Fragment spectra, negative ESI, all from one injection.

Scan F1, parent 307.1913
59.0125, 47; 71.0489, 42; 109.0647, 135; 111.0440, 76; 127.0754, 32; 195.1377, 36; 245.1910, 52 C17H25O- (loss of CH2O3); 289.1809, 999 C18H25O3- (loss of H2O); 290.1843, 75; 307.1915, 110 C18H27O4- (precursor)
Best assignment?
Best ion formula, uncertain: C18H27O4-. This spectrum alone may not be enough to confirm it. Estimated probability 0.79. CE 27.5.

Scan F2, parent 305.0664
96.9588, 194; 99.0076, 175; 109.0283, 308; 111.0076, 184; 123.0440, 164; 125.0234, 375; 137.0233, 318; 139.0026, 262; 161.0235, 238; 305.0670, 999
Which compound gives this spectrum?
The ion is C15H13O7-. CE 27.5.

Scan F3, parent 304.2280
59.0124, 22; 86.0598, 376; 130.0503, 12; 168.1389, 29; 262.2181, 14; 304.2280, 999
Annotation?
C19H30NO2-; most likely C19H31NO2 as [M-H]-. No structure assigned. CE 27.5.

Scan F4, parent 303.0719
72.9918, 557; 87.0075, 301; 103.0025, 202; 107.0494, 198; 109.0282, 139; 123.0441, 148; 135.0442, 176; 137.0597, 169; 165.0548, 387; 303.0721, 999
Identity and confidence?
Best ion formula, uncertain: C12H15O9-. CE 27.5.

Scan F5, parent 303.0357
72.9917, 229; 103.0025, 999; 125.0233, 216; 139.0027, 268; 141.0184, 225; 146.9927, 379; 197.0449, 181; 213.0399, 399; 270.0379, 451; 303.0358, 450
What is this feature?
Best ion formula, uncertain: C11H11O10-. CE 27.5.

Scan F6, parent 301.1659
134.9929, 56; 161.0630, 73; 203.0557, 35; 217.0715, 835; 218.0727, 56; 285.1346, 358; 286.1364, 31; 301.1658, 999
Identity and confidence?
Candidate ion formulas, none certain: C15H25O6-, score 0.73. Top candidate: [M-H]- of C15H26O6. Assuming C15H25O6-: peaks explained: 285.1346 C14H21O6-, 217.0715 C9H13O6-, 203.0557 C8H11O6-, 134.9929 C3H3O6-. CE 27.5.

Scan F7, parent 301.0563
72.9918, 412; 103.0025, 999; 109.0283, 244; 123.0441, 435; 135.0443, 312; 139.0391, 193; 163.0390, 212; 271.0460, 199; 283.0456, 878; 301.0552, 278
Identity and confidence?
Best ion formula, uncertain: C12H13O9-. CE 27.5.

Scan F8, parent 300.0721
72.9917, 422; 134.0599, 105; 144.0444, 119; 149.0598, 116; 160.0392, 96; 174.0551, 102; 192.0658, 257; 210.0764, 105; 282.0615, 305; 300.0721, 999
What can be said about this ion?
Best ion formula, uncertain: C12H14NO8-. CE 27.5.

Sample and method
Source given for the study: Cheniella glauca
MS platform: Q Exactive
Dataset: Reference metabolome of Cheniella glauca, several tissues, redundant spectra removed
